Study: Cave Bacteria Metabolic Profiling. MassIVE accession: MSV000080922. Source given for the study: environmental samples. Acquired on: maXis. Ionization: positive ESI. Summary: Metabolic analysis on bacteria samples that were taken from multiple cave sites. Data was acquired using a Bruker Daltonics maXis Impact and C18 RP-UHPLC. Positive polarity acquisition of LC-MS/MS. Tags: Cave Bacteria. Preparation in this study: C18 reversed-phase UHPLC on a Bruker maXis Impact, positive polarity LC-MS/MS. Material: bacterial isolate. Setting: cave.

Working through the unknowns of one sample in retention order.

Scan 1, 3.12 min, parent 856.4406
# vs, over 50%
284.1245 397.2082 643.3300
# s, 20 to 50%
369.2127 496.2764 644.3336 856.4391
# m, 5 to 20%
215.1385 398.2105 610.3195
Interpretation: Ion C37H62N9O14+, likely [M+H]+ of C37H61N9O14; structure open. Likely class: Carboxylic acids and derivatives.
Structure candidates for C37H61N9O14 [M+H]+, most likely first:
- CCC(C)C(NC(=O)C(CCC(=O)O)NC(=O)CNC(=O)C1CCCN1C(=O)C(NC(=O)C(N)CC(N)=O)C(C)C)C(=O)NC(C(=O)NC(CCC(=O)O)C(=O)O)C(C)C (in silico) 7%
- CC(C)CC(NC(=O)C(CCC(=O)O)NC(=O)CNC(=O)C1CCCN1C(=O)C(NC(=O)C(N)CC(N)=O)C(C)C)C(=O)NC(C(=O)NC(CCC(=O)O)C(=O)O)C(C)C (in silico) 4%
- something else 89%

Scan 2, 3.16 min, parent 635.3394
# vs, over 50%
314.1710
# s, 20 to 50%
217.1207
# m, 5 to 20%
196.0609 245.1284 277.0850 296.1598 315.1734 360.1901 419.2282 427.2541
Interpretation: Ion C30H47N6O9+, likely [M+H]+ of C30H46N6O9; structure open.
Assigned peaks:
- 245.1284 C14H17N2O2+
Structure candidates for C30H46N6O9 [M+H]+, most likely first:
- CC(C)CC(NC(=O)C1CCCN1C(=O)C1CCC(=O)N1)C(=O)N1CCCC1C(=O)N1CCCC1C(=O)NC(C(=O)O)C(C)O (in silico) 10%
- CCC(C)C(NC(=O)C1CCCN1C(=O)C1CCC(=O)N1)C(=O)N1CCCC1C(=O)N1CCCC1C(=O)NC(C(=O)O)C(C)O (in silico) 3%
- something else 87%

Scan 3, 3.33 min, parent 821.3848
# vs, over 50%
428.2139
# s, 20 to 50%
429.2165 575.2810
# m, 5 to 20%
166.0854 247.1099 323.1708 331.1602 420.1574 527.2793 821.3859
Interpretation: Best ion formula, uncertain: C37H57N8O11S+.

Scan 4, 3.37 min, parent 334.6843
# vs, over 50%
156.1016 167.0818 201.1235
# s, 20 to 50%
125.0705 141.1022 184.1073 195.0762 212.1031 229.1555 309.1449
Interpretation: No annotation.

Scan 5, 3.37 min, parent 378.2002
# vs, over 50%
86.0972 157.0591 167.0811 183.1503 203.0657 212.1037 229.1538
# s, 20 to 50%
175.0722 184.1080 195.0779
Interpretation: Reads as magnesium adduct ion (MgC18H30N2O5+).

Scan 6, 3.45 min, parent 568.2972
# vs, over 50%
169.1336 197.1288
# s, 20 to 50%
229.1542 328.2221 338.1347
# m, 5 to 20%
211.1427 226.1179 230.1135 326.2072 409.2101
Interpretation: Ion C26H42N5O9+, likely [M+H]+ of C26H41N5O9; structure open. Likely class: Polypeptides.
Assigned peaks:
- 169.1336 C9H17N2O+
- 197.1288 C10H17N2O2+
- 226.1179 C10H16N3O3+
- 229.1542 C11H21N2O3+
- 230.1135 C9H16N3O4+

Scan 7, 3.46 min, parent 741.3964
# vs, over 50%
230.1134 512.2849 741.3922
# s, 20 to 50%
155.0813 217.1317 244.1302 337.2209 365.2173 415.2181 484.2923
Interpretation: [M+H]+ of C36H52N8O9; a weak lead is CCC(C)C(NC(=O)C1CCCN1C(=O)CNC(=O)C1CCCN1C(=O)C(N)Cc1ccccc1)C(=O)N1CCCC1C(=O)NC(CC(N)=O)C(=O)O or something close to it.
Assigned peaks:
- 155.0813 C7H11N2O2+
- 741.3922 C36H53N8O9+ precursor
Structure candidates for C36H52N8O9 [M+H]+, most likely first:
- CCC(C)C(NC(=O)C1CCCN1C(=O)CNC(=O)C1CCCN1C(=O)C(N)Cc1ccccc1)C(=O)N1CCCC1C(=O)NC(CC(N)=O)C(=O)O 35%
- CC(C)CC(NC(=O)C1CCCN1C(=O)CNC(=O)C1CCCN1C(=O)C(N)Cc1ccccc1)C(=O)N1CCCC1C(=O)NC(CC(N)=O)C(=O)O (in silico) 4%
- something else 61%

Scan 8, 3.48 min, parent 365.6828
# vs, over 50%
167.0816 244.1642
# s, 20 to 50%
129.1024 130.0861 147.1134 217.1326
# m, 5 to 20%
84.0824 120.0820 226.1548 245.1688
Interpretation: By mass alone: 84.0824 C5H10N+.

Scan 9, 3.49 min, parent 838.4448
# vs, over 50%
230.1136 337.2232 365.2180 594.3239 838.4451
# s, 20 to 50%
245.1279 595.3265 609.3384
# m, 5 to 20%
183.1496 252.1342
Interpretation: [M+H]+ of C41H59N9O10; a weak lead is CCC(C)C(NC(=O)C1CCCN1C(=O)CNC(=O)C1CCCN1C(=O)C(Cc1ccccc1)NC(=O)C1CCCN1)C(=O)N1CCCC1C(=O)NC(CC(N)=O)C(=O)O or something close to it. Likely class: Peptidomimetics.
Assigned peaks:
- 183.1496 C10H19N2O+
- 838.4451 C41H60N9O10+ precursor
Structure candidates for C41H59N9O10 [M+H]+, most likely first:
- CCC(C)C(NC(=O)C1CCCN1C(=O)CNC(=O)C1CCCN1C(=O)C(Cc1ccccc1)NC(=O)C1CCCN1)C(=O)N1CCCC1C(=O)NC(CC(N)=O)C(=O)O 52%
- CC(C)CC(NC(=O)C1CCCN1C(=O)CNC(=O)C1CCCN1C(=O)C(Cc1ccccc1)NC(=O)C1CCCN1)C(=O)N1CCCC1C(=O)NC(CC(N)=O)C(=O)O (in silico) 5%
- something else 43%

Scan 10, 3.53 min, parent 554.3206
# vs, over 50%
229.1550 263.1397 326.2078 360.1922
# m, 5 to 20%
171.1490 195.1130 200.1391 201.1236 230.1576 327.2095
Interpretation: Ion C26H44N5O8+, likely [M+H]+ of C26H43N5O8; structure open. Likely class: Polypeptides. This scan alone may not settle the call.
Assigned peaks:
- 171.1490 C9H19N2O+
- 195.1130 C10H15N2O2+
- 200.1391 C9H18N3O2+
- 201.1236 C9H17N2O3+
- 229.1550 C11H21N2O3+
- 263.1397 C14H19N2O3+
- 326.2078 C16H28N3O4+
Structure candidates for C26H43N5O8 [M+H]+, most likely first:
- CCC(C)C(NC(=O)C1CCCN1C(=O)C1CCCN1C(=O)C(NC(=O)C(N)CC(=O)O)C(C)CC)C(=O)O (in silico) 7%
- CCC(C)C(NC(=O)C(N)CC(=O)O)C(=O)N1CCCC1C(=O)N1CCCC1C(=O)NC(CC(C)C)C(=O)O (in silico) 3%
- something else 90%

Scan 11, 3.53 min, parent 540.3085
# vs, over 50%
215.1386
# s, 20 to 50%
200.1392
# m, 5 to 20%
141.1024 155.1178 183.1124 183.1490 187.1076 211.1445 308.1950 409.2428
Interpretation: Candidate ion formulas, none certain: C30H42N3O6+ 0.16; C27H46N3O6S+ 0.13.

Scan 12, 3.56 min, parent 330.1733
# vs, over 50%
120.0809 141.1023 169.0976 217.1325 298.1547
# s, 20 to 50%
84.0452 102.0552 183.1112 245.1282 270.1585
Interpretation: By mass alone: 102.0552 C4H8NO2+, 84.0452 C4H6NO+. Often a marker: 84.0452 (glutamate or glutamine fragment); isomers are possible.

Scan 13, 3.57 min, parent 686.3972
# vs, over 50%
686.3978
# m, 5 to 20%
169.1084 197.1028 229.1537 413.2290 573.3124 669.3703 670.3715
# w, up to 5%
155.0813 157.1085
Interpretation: [M+H]+ of C33H51N9O7; a weak lead is CCC(C)C(NC(=O)C1CCCN1C(=O)C(Cc1ccccc1)NC(=O)C1CCCN1C(=O)CNC(=O)C(N)CCCNC(=N)N)C(=O)O or something close to it. Likely class: Polypeptides.
Assigned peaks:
- 155.0813 C7H11N2O2+
- 157.1085 C6H13N4O+
- 169.1084 C7H13N4O+
- 669.3703 C33H49N8O7+
- 686.3978 C33H52N9O7+ precursor
Structure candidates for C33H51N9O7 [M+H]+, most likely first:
- CCC(C)C(NC(=O)C1CCCN1C(=O)C(Cc1ccccc1)NC(=O)C1CCCN1C(=O)CNC(=O)C(N)CCCNC(=N)N)C(=O)O 63%
- CC(C)CC(NC(=O)C1CCCN1C(=O)C(Cc1ccccc1)NC(=O)C1CCCN1C(=O)CNC(=O)C(N)CCCNC(=N)N)C(=O)O (in silico) 3%
- something else 34%

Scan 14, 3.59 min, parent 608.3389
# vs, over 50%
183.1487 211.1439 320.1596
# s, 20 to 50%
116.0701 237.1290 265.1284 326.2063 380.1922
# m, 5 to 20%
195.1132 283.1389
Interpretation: Ion C28H46N7O8+, likely [M+H]+ of C28H45N7O8; structure open.
Assigned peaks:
- 116.0701 C5H10NO2+
- 183.1487 C10H19N2O+
- 195.1132 C10H15N2O2+
- 211.1439 C11H19N2O2+

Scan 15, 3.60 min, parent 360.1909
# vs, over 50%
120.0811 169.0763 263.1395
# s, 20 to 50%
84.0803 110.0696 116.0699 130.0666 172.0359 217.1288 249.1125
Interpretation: By mass alone: 116.0699 C5H10NO2+, 84.0803 C5H10N+. Often a marker: 84.0803 (lysine or pipecolate immonium); isomers are possible.

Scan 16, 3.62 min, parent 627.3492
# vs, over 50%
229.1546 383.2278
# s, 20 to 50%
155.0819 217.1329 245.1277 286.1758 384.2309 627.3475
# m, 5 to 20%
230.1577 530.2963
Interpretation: Likely Isoleucine, L-prolyl-phenylalanyl-prolylglycyl-prolyl-, CCC(C)C(NC(=O)C1CCCN1C(=O)CNC(=O)C1CCCN1C(=O)C(Cc1ccccc1)NC(=O)C1CCCN1)C(=O)O or a close isomer (C32H46N6O7, [M+H]+). Likely class: Polypeptides.
Assigned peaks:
- 155.0819 C7H11N2O2+
- 217.1329 C13H17N2O+
- 229.1546 C11H21N2O3+
- 245.1277 C14H17N2O2+
- 286.1758 C13H24N3O4+
- 530.2963 C27H40N5O6+
- 627.3475 C32H47N6O7+ precursor
Structure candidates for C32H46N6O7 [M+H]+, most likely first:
- Isoleucine, L-prolyl-phenylalanyl-prolylglycyl-prolyl-, CCC(C)C(NC(=O)C1CCCN1C(=O)CNC(=O)C1CCCN1C(=O)C(Cc1ccccc1)NC(=O)C1CCCN1)C(=O)O 71%
- CC(C)CC(NC(=O)C1CCCN1C(=O)CNC(=O)C1CCCN1C(=O)C(Cc1ccccc1)NC(=O)C1CCCN1)C(=O)O (in silico) 3%
- something else 26%

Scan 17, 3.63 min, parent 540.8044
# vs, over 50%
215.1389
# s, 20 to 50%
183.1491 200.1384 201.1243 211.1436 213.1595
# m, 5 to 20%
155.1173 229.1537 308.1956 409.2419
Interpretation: No confident match or formula.

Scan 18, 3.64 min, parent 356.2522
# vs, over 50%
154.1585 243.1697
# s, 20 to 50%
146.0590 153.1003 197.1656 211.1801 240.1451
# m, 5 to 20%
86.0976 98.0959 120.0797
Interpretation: By mass alone: 154.1585 C10H20N+, 98.0959 C6H12N+, 86.0976 C5H12N+.

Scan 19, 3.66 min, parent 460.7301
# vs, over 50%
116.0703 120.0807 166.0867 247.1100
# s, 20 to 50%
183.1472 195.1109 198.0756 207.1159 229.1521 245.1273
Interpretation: By mass alone: 116.0703 C5H10NO2+.

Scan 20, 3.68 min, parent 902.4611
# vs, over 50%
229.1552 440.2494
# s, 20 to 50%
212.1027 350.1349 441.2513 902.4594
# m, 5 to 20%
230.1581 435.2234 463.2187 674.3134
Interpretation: [M+H]+ of C42H63N9O13; a weak lead is CCC(C)C(NC(=O)C1CCCN1C(=O)C(CC(N)=O)NC(=O)C1CCCN1C(=O)C(NC(=O)C(CC(=O)O)NC(=O)C(CO)NC(=O)C(N)Cc1ccccc1)C(C)CC)C(=O)O or something close to it. Likely class: Peptidomimetics.
Assigned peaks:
- 229.1552 C11H21N2O3+
- 902.4594 C42H64N9O13+ precursor
Structure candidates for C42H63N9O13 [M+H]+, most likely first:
- CCC(C)C(NC(=O)C1CCCN1C(=O)C(CC(N)=O)NC(=O)C1CCCN1C(=O)C(NC(=O)C(CC(=O)O)NC(=O)C(CO)NC(=O)C(N)Cc1ccccc1)C(C)CC)C(=O)O 28%
- something else 72%

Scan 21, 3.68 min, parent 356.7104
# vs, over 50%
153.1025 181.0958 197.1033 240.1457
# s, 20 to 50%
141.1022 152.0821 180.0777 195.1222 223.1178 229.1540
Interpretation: No annotation.

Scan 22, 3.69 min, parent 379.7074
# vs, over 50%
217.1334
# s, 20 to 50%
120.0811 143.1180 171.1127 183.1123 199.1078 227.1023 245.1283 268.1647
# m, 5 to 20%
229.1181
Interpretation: Not annotated.

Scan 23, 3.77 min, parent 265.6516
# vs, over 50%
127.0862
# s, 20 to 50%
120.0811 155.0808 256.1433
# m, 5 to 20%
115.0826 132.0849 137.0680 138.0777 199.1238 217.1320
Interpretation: Unknown.

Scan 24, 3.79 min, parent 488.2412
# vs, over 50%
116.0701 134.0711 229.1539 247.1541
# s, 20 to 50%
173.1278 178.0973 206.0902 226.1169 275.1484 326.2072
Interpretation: By mass alone: 116.0701 C5H10NO2+.

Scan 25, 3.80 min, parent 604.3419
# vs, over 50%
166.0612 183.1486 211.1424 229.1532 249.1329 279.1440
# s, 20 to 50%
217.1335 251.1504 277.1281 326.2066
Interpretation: Ion C29H46N7O7+, likely [M+H]+ of C29H45N7O7; structure open. Likely class: Polypeptides.
Assigned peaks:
- 166.0612 C7H8N3O2+
- 183.1486 C10H19N2O+
- 217.1335 C13H17N2O+
- 229.1532 C11H21N2O3+

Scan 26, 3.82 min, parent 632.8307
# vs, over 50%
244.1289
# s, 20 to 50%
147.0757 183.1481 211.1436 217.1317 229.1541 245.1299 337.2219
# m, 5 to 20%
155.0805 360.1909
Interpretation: Unassigned.

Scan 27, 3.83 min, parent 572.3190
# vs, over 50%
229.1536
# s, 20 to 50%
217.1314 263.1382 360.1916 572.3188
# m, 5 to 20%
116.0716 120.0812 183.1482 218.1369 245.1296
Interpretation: By mass alone: 116.0716 C5H10NO2+.

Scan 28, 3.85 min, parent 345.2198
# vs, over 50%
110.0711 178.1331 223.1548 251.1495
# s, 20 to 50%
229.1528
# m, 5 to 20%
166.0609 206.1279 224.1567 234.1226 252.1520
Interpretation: Reads as magnesium adduct ion (MgC13H34N2O5Na+).

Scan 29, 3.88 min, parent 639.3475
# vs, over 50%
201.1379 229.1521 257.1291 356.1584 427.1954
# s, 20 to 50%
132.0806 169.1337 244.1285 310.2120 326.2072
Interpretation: Ion C33H47N6O7+, likely [M+H]+ of C33H46N6O7; structure open. This scan alone may not settle the call.
Assigned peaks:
- 132.0806 C9H10N+
- 169.1337 C9H17N2O+
- 201.1379 C13H17N2+
- 229.1521 C11H21N2O3+
- 244.1285 C10H18N3O4+
- 257.1291 C15H17N2O2+

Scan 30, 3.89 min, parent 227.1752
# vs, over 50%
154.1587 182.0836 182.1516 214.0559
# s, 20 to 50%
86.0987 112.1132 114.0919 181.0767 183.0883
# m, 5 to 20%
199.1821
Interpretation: Ion C12H23N2O2+, likely [M+H]+ of C12H22N2O2; structure open. Some main peaks are unassigned, so the spectrum may be mixed.

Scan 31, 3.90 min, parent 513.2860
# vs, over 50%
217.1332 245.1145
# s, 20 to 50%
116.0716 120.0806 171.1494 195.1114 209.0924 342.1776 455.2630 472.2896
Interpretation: By mass alone: 116.0716 C5H10NO2+.

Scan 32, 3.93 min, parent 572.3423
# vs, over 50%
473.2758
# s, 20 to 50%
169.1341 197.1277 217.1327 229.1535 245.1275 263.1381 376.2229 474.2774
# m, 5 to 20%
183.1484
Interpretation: [M+H]+ of C30H45N5O6; a weak lead is CC(C)CC(NC(=O)C(Cc1ccccc1)NC(=O)C1CCCN1C(=O)C1CCCN1C(=O)C(N)C(C)C)C(=O)O or something close to it. Likely class: Polypeptides.
Assigned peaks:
- 169.1341 C9H17N2O+
- 183.1484 C10H19N2O+
- 197.1277 C10H17N2O2+
- 217.1327 C13H17N2O+
- 229.1535 C11H21N2O3+
- 473.2758 C25H37N4O5+
Structure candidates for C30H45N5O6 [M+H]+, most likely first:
- CC(C)CC(NC(=O)C(Cc1ccccc1)NC(=O)C1CCCN1C(=O)C1CCCN1C(=O)C(N)C(C)C)C(=O)O 52%
- CCC(C)C(NC(=O)C(Cc1ccccc1)NC(=O)C1CCCN1C(=O)C1CCCN1C(=O)C(N)C(C)C)C(=O)O (in silico) 5%
- something else 43%

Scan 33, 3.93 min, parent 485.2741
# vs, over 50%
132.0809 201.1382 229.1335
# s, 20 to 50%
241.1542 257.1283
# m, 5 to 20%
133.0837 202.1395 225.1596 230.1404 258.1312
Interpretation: Ion C26H37N4O5+, likely [M+H]+ of C26H36N4O5; structure open. Likely class: Carboxylic acids and derivatives.
Assigned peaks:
- 132.0809 C9H10N+
- 201.1382 C13H17N2+
- 225.1596 C12H21N2O2+
- 229.1335 C14H17N2O+
- 230.1404 C11H20NO4+
- 241.1542 C12H21N2O3+
- 257.1283 C15H17N2O2+

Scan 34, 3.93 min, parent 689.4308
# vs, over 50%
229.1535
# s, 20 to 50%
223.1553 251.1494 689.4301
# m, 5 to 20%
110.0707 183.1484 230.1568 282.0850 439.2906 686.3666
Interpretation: Ion C34H57N8O7+, likely [M+H]+ of C34H56N8O7; structure open.
Assigned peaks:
- 110.0707 C5H8N3+
- 183.1484 C10H19N2O+
- 689.4301 C34H57N8O7+ precursor
Structure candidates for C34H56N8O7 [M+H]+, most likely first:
- CC(C)CC(NC(=O)C1CCCN1C(=O)C(CC(C)C)NC(=O)C1CCCN1C(=O)C(CC(C)C)NC(=O)C(N)Cc1cnc[nH]1)C(=O)O 28%
- something else 72%
